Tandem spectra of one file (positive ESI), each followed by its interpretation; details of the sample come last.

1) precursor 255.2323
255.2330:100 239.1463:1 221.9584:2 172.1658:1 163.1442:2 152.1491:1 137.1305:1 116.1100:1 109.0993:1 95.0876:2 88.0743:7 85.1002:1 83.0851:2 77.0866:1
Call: Ion formula probably C16H31O2+. This scan alone may not settle the call. RT = 421 s

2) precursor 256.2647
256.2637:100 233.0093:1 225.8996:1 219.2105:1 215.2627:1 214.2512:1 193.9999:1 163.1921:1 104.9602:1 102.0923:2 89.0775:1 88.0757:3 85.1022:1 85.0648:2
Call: Fragments with one fitting formula: 88.0757 C4H10NO+, 85.0648 C5H9O+. RT = 422 s

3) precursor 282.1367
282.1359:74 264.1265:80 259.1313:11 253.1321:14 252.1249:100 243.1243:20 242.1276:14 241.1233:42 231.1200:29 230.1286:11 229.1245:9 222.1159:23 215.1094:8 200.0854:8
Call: Mass differences fit H2O to 264.1265, CH2O to 252.1249, C2H4O2 to 222.1159. RT = 425 s

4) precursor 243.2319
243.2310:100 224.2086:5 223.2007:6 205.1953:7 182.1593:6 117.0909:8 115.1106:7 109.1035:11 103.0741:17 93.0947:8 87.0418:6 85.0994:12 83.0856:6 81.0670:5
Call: C15H31O2+; most likely C15H30O2 as [M+H]+. No structure assigned. RT = 432 s

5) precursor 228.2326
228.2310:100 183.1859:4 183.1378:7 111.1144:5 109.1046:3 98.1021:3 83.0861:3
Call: Composition C14H30NO+; not identified further. This scan alone may not settle the call. RT = 434 s

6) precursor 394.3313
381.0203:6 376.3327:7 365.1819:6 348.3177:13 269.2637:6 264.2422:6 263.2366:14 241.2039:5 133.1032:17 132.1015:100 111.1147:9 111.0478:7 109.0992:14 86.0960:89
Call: Probably FA 18:2 amide of leucine, C24H43NO3, as [M+H]+. Estimated probability 0.75. RT = 435 s.
Fragment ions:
86.0960: C5H12N+
132.1015: C6H14NO2+
263.2366: C18H31O+

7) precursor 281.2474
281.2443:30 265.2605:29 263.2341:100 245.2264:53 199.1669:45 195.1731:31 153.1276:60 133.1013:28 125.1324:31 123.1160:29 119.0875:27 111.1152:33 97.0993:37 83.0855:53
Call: Composition C18H33O2+; not identified further. Much of the strong signal is not assigned to this ion. RT = 435 s

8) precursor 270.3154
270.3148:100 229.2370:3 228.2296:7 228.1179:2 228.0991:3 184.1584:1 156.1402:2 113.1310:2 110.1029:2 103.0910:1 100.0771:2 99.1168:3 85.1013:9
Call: Composition C18H40N+; not identified further. RT = 436 s

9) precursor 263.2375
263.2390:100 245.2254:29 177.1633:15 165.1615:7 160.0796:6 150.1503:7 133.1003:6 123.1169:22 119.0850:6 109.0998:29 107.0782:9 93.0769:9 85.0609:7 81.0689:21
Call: Fragments with one fitting formula: 123.1169 C9H15+, 119.0850 C9H11+. RT = 437 s

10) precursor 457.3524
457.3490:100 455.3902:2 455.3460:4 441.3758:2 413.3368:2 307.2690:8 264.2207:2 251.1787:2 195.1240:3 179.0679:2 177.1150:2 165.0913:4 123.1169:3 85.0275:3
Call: Fragments with one fitting formula: 165.0913 C10H13O2+, 123.1169 C9H15+. RT = 437 s

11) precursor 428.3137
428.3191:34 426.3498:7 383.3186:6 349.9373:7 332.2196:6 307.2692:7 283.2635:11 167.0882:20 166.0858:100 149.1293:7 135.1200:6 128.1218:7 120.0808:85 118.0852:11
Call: Fragments with one fitting formula: 120.0808 C8H10N+. Ranked ion formulas (unconfirmed): C20H47NO6P+ 0.17. RT = 437 s

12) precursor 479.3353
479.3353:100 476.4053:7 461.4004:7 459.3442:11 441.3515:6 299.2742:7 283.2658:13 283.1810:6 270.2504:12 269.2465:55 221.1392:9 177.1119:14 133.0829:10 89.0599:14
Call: Ion formula probably C28H47O6+. This scan alone may not settle the call. RT = 438 s

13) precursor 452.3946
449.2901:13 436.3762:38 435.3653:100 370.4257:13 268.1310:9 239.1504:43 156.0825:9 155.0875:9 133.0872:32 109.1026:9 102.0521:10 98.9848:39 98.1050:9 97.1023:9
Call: Composition C24H54NO6+; not identified further. This scan alone may not settle the call. RT = 438 s

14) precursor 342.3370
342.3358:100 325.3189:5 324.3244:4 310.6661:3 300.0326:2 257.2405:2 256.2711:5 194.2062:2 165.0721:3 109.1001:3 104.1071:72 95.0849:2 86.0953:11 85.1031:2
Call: C21H44NO2+; most likely C21H43NO2 as [M+H]+. No structure assigned. Class: Fatty Acyls. Estimated probability 0.83. RT = 439 s.
Fragment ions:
104.1071: C5H14NO+
109.1001: C8H13+
342.3358: precursor

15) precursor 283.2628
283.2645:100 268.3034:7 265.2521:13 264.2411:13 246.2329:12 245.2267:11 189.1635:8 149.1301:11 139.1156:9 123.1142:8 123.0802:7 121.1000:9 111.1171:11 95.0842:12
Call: Composition C18H35O2+; not identified further. RT = 440 s

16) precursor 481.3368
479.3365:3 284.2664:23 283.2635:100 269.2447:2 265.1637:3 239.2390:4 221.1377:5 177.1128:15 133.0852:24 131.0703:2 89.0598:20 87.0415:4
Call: Fragments with one fitting formula: 89.0598 C4H9O2+. Ranked ion formulas (unconfirmed): C24H49O9+ 0.44. RT = 441 s

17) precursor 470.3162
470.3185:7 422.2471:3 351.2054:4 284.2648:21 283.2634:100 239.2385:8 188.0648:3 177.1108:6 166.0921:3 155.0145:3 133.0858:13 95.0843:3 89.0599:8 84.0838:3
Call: Fragments with one fitting formula: 89.0599 C4H9O2+. RT = 442 s

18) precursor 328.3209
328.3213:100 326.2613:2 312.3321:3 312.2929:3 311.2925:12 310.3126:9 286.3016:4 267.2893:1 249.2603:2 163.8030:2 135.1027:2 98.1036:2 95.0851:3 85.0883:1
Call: Composition C20H42NO2+; not identified further. RT = 443 s

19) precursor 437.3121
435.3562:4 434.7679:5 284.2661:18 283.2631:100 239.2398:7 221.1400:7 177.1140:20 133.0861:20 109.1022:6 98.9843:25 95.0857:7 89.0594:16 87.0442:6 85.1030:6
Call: Fragments with one fitting formula: 95.0857 C7H11+, 89.0594 C4H9O2+, 87.0442 C4H7O2+. RT = 443 s

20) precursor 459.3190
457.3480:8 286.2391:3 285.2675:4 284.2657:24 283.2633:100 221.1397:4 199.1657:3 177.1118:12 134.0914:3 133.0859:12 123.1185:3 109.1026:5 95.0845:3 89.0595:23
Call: Fragments with one fitting formula: 89.0595 C4H9O2+. RT = 443 s

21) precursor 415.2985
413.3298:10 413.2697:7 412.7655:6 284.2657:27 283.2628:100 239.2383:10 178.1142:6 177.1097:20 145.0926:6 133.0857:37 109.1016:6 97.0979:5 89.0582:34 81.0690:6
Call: Fragments with one fitting formula: 109.1016 C8H13+. RT = 444 s

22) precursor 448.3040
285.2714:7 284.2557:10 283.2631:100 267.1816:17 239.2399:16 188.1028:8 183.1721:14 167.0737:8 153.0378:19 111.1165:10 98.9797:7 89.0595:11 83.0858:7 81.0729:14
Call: Ion formula probably C26H42NO5+. This scan alone may not settle the call. Estimated probability 0.86. RT = 444 s.
Fragment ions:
83.0858: C6H11+
111.1165: C8H15+
283.2631: C18H35O2+

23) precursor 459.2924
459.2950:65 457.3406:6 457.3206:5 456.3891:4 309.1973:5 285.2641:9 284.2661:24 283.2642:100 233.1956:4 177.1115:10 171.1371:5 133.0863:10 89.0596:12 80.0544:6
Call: Fragments with one fitting formula: 89.0596 C4H9O2+. RT = 444 s

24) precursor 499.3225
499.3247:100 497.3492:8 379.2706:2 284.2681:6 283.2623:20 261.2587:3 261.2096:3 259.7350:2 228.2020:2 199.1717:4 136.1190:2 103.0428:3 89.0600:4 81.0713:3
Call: Fragments with one fitting formula: 89.0600 C4H9O2+. RT = 445 s

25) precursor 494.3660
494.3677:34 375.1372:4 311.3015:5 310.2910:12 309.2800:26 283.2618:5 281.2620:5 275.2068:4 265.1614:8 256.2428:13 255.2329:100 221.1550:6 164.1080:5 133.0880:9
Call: Ion formula probably C29H52NO3S+. RT = 447 s

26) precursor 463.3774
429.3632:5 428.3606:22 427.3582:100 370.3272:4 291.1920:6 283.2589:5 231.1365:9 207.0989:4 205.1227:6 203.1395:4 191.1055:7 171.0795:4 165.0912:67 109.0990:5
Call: Composition C29H51O4+; not identified further. This scan alone may not settle the call. Estimated probability 0.96. RT = 447 s.
Structure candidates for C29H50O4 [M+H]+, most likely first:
Alpha-Tocospiro A, CC(=O)C1(O)C(C)=C(C)C(=O)C12CCC(C)(CCCC(C)CCCC(C)CCCC(C)C)O2 0.12
CC1=C(C)C(=O)C(CCC(C)(O)CCCC(C)CCCC(C)CCCC(C)(C)O)=C(C)C1=O 0.03
none of these 0.85
Fragment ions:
165.0912: C10H13O2+
171.0795: C12H11O+
205.1227: C13H17O2+
427.3582: C29H47O2+ (loss of 2 H2O)

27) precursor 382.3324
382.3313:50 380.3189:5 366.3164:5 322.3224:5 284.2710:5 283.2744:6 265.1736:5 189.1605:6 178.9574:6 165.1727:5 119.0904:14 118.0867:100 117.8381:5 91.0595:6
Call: C23H44NO3+; most likely C23H43NO3 as [M+H]+. No structure assigned. Class: Carboxylic acids and derivatives. Estimated probability 0.83. RT = 448 s.
Fragment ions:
118.0867: C5H12NO2+
382.3313: precursor

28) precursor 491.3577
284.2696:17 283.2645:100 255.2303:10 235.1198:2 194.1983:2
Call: Composition C26H51O8+; not identified further. This scan alone may not settle the call. RT = 448 s

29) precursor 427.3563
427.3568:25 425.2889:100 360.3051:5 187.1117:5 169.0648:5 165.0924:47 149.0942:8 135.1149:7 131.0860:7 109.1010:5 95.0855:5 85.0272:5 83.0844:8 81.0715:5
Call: Composition C29H47O2+; not identified further. This scan alone may not settle the call. RT = 448 s

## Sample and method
Organism: Homo sapiens
Acquired on: maXis
Study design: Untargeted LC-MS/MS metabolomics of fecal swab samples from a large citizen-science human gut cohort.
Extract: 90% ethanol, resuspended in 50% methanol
Material: feces
Title: AmericanGut3K dataset
MassIVE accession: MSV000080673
